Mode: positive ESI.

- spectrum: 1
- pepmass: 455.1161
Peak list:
[290.056, 0.06]
[293.063, 0.70] C12H14NaO7+
[294.072, 0.08]
[455.117, 1.00] C18H24NaO12+ precursor
//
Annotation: Likely formula C18H24O12 ([M+Na]+, ion C18H24NaO12+). Estimated probability 0.88. RT 1.0 min.
Chance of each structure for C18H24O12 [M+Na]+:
- 0.31 Griselinoside, COC(=O)C1=COC(OC2OC(CO)C(O)C(O)C2O)C2C(C(=O)OC)CC(=O)C12
- 0.06 Asperulosidic acid, CC(=O)OCC1=CC(O)C2C(C(=O)O)=COC(OC3OC(CO)C(O)C(O)C3O)C12
- 0.63 not listed

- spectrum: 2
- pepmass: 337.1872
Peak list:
[119.049, 0.07] C8H7O+
[147.043, 0.20] C7H5N3O+•
[175.039, 0.59] C10H7O3+
[176.044, 0.05]
[207.065, 1.00] C11H11O4+
[208.068, 0.12]
[337.188, 0.08] C16H25N4O4+ precursor
//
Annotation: [M+H]+ of C16H24N4O4; best candidate, uncertain: Sinapoylagmatine, COc1cc(C=CC(=O)NCCCCN=C(N)N)cc(OC)c1O. Estimated probability 0.66. RT 3.3 min.
Chance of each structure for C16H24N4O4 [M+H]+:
- 0.66 Sinapoylagmatine, COc1cc(C=CC(=O)NCCCCN=C(N)N)cc(OC)c1O
- 0.34 not listed

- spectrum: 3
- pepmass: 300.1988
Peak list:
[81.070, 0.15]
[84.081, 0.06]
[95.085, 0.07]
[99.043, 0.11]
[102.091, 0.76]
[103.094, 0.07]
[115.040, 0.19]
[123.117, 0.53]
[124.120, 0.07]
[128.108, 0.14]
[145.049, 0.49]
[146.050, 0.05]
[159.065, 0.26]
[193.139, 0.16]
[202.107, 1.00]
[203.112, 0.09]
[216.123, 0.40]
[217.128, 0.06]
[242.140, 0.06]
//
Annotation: Likely magnesium adduct ion: MgC12H31NO4Na+. Estimated probability 0.56. RT 3.5 min.

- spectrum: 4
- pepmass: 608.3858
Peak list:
[89.061, 0.64]
[133.086, 1.00] C6H13O3+ (*CCOCCOCCO)
[177.112, 0.45] C8H17O4+ (*CCOCCOCCOCCO)
[591.358, 0.41] C26H55O14+ loss of NH3
[592.367, 0.22]
//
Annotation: Likely HO-PEG13-OH, OCCOCCOCCOCCOCCOCCOCCOCCOCCOCCOCCOCCOCCO (C26H54O14, [M+NH4]+). Estimated probability 0.75. RT 3.9 min.
Chance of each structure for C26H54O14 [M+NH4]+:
- 0.75 HO-PEG13-OH, OCCOCCOCCOCCOCCOCCOCCOCCOCCOCCOCCOCCOCCO
- 0.25 not listed

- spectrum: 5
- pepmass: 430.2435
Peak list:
[84.081, 0.05] C5H10N+ tetrahydropyridinium (piperidine type)
[99.042, 0.04]
[102.090, 0.08]
[115.039, 0.13] C5H7O3+ (*C(=O)CCC(=O)OC)
[123.117, 0.21] C9H15+
[159.065, 0.34] C7H11O4+ (*CCOC(=O)CCC(=O)OC)
[176.091, 0.05] C7H14NO4+
[216.123, 1.00] C10H18NO4+
[217.128, 0.17]
[430.244, 0.14] C21H36NO8+ precursor
//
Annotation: Likely COC(=O)CCC(=O)OCCN1C(C)(C)CC(OC(=O)CCC(=O)OC)CC1(C)C (C21H35NO8, [M+H]+). Likely class: Carboxylic acids and derivatives. Estimated probability 0.78. RT 3.9 min.
Chance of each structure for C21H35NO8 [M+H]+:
- 0.78 COC(=O)CCC(=O)OCCN1C(C)(C)CC(OC(=O)CCC(=O)OC)CC1(C)C
- 0.22 not listed

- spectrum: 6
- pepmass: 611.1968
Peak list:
[129.053, 0.05]
[153.018, 0.13] C7H5O4+
[177.054, 0.08] C10H9O3+
[195.027, 0.04]
[301.068, 0.08]
[303.087, 1.00] C16H15O6+
[304.090, 0.15]
//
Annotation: [M+H]+ of C28H34O15; a weak lead is Hesperidin, COc1ccc(C2CC(=O)c3c(O)cc(OC4OC(COC5OC(C)C(O)C(O)C5O)C(O)C(O)C4O)cc3O2)cc1O or something close to it. Estimated probability 0.52. RT 4.1 min.
Chance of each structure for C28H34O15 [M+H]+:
- 0.52 Hesperidin, COc1ccc(C2CC(=O)c3c(O)cc(OC4OC(COC5OC(C)C(O)C(O)C5O)C(O)C(O)C4O)cc3O2)cc1O
- 0.15 Neohesperidin, COc1ccc(C2CC(=O)c3c(O)cc(OC4OC(CO)C(O)C(O)C4OC4OC(C)C(O)C(O)C4O)cc3O2)cc1O
- 0.33 not listed

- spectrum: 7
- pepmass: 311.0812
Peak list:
[92.050, 0.18] C6H6N+ (*c1ccc(N)cc1)
[108.044, 0.35] C6H6NO+
[141.053, 0.05]
[154.061, 0.11] C6H8N3O2+ (*Nc1cc(OC)nc(OC)n1)
[155.069, 0.08]
[156.011, 0.40] C6H6NO2S+ (*S(=O)(=O)c1ccc(N)cc1)
[156.077, 1.00] C6H10N3O2+ (*Nc1cc(OC)nc(OC)n1)
[157.079, 0.06]
[173.058, 0.08]
[218.023, 0.08] C6H8N3O4S+ (*S(=O)(=O)Nc1cc(OC)nc(OC)n1)
[230.080, 0.05]
[245.103, 0.12] C12H13N4O2+ loss of H2O2S
[311.081, 0.19] C12H15N4O4S+ precursor
//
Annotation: Likely Sulfadimethoxine, COc1cc(NS(=O)(=O)c2ccc(N)cc2)nc(OC)n1 (C12H14N4O4S, [M+H]+). Estimated probability 0.79. RT 4.4 min.
Chance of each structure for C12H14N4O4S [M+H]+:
- 0.79 Sulfadimethoxine, COc1cc(NS(=O)(=O)c2ccc(N)cc2)nc(OC)n1
- 0.09 sulphamoprine, COc1cc(OC)nc(NS(=O)(=O)c2ccc(N)cc2)n1
- 0.05 Sulfadoxine, COc1ncnc(NS(=O)(=O)c2ccc(N)cc2)c1OC
- 0.07 not listed

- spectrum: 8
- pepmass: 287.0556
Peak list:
[153.018, 0.13] C7H5O4+
[161.027, 0.04]
[287.055, 1.00] C15H11O6+ precursor
//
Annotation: The ion is C15H11O6+. Estimated probability 0.99. RT 4.6 min.

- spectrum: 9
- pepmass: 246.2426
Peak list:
[70.067, 0.06]
[88.077, 0.08]
[106.087, 0.10]
[202.218, 0.05]
[228.232, 0.17] C14H30NO+ loss of H2O
[244.206, 0.04]
[246.242, 1.00] C14H32NO2+ precursor
//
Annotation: The ion is C14H32NO2+. A better scan would help confirm this. Estimated probability 0.94. RT 5.1 min.

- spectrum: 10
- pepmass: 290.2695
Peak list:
[88.076, 0.14] C4H10NO+
[118.086, 0.10] C5H12NO2+
[242.248, 1.00] C15H32NO+ loss of CH4O2
[243.250, 0.15]
[272.262, 0.05]
[290.269, 0.32] C16H36NO3+ precursor
//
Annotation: Likely formula C16H35NO3 ([M+H]+, ion C16H36NO3+). Estimated probability 0.81. RT 5.8 min.
Chance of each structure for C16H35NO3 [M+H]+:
- 0.46 N,N-bis(2-hydroxyethyl)dodecan-1-amine oxide, CCCCCCCCCCCC[N+]([O-])(CCO)CCO
- 0.54 not listed

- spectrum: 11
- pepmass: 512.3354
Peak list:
[86.097, 0.06] C5H12N+
[104.106, 0.27]
[125.000, 0.09] C2H6O4P+
[184.073, 1.00] C5H15NO4P+
[185.077, 0.04]
[258.103, 0.04]
[311.259, 0.04] C19H35O3+
[494.328, 0.06]
[512.335, 0.43] C24H51NO8P+ precursor
//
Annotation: Tentatively the lipid LPC 16:0;O (C24H50NO8P, [M+H]+). Estimated probability 0.97. RT 5.9 min.

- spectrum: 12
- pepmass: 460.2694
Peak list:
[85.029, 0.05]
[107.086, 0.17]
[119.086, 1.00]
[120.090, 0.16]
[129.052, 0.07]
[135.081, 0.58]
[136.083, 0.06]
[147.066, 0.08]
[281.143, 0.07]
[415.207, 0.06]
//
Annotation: Fragments with one fitting formula: 135.081 C9H11O+, 119.086 C9H11+, 107.086 C8H11+. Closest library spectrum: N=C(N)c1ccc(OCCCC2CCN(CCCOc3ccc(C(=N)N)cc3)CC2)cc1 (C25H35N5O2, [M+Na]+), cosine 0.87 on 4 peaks; too weak to name it. RT 6.3 min.

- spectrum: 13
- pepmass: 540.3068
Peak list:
[104.107, 0.24] C5H14NO+
[146.981, 0.13]
[335.258, 0.10] C21H35O3+
[471.173, 0.04]
[481.233, 1.00] C23H39NaO7P+ loss of C3H9N
[482.236, 0.30]
[500.319, 0.04]
[540.304, 0.15] C26H48NNaO7P+ precursor
//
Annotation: Likely formula C26H48NO7P ([M+Na]+, ion C26H48NNaO7P+). Estimated probability 0.97. RT 6.5 min.

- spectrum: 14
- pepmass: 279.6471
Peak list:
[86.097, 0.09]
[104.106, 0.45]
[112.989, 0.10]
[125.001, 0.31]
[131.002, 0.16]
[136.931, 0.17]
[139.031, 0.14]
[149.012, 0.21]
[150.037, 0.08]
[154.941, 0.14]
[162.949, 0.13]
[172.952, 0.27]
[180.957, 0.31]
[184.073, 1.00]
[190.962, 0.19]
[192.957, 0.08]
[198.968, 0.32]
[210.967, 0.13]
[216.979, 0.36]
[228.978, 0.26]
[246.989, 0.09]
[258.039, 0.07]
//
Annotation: Unknown. RT 6.8 min.

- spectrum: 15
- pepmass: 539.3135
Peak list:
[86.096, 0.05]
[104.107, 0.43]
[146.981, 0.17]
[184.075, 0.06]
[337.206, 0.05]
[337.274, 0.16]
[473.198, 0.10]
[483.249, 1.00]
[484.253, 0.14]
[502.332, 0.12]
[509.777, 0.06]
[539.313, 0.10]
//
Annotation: Precursor loses C4H8 to 483.249. Fragments with one fitting formula: 104.107 C5H14NO+, 86.096 C5H12N+. RT 6.8 min.

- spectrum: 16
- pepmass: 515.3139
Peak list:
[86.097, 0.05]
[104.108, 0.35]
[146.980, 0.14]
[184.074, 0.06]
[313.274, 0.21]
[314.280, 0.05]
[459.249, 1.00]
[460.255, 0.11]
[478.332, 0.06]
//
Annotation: Precursor loses C4H8 to 459.249. Fragments with one fitting formula: 104.108 C5H14NO+. RT 7.1 min.

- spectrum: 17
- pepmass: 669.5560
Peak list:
[346.272, 1.00] C20H37NNaO2+
[347.275, 0.17]
[348.280, 0.04]
[622.030, 0.20]
//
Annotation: Ion formula probably C40H74N2NaO4+. Estimated probability 0.76. RT 7.8 min.

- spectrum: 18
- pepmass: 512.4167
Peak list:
[89.060, 0.46] C4H9O2+
[133.085, 1.00] C6H13O3+
[177.115, 0.29] C11H15NO+•
[327.203, 0.52]
[328.206, 0.14]
//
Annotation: The ion is C26H58NO8+. A better scan would help confirm this. Estimated probability 0.97. RT 7.8 min.

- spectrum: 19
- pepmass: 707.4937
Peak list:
[247.206, 0.04] C17H27O+
[291.225, 0.03]
[707.493, 1.00] C35H72NaO12+ precursor
//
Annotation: Likely formula C35H72O12 ([M+Na]+, ion C35H72NaO12+). This ion alone may not settle the call. Estimated probability 0.85. RT 8.1 min.

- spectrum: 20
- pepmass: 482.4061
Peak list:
[89.061, 1.00]
[133.086, 0.77]
[177.116, 0.25] C11H15NO+•
[184.077, 0.29]
[283.174, 0.54] C12H27O7+
//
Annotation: Ion formula probably C25H56NO7+. Estimated probability 0.76. RT 8.2 min.

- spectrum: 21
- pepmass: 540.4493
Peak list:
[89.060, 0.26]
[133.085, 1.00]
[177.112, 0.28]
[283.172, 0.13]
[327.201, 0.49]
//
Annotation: Ion formula probably C28H62NO8+. RT 8.5 min.

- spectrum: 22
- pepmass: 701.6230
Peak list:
[131.081, 0.05] C5H11N2O2+
[355.294, 0.10] C20H39N2O3+
[356.302, 0.04]
[384.327, 1.00] C26H42NO+
[385.330, 0.20]
[401.353, 0.49] C26H45N2O+
[402.355, 0.15]
[665.599, 0.26] C44H77N2O2+ loss of 2 H2O
[666.606, 0.14] C44H78N2O2+•
[698.470, 0.13]
[698.970, 0.08]
[699.471, 0.19]
[699.982, 0.09]
//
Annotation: Ion formula probably C44H81N2O4+. Estimated probability 0.67. RT 9.6 min.
Chance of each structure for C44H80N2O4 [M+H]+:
- 0.28 CCCCCCC(O)CCCCCCCCCCC(=O)NCc1cccc(CNC(=O)CCCCCCCCCCC(O)CCCCCC)c1
- 0.17 CCCCCCC(O)CCCCCCCCCCC(=O)NCc1ccc(CNC(=O)CCCCCCCCCCC(O)CCCCCC)cc1
- 0.03 CCCCCCCC(O)CCCCCCCCCC(=O)NCc1cccc(CNC(=O)CCCCCCCCCC(O)CCCCCCC)c1
- 0.52 not listed

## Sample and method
Source given for the study: food metagenome
MS platform: maXis
Material: Crackers_wheat
Food category: food_source_plant
Extract: ethanol-water (19:1)
Setting: solid material, frozen
Method: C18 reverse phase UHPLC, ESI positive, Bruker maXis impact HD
Study: GFOP - Food - Beverage - Data set 1
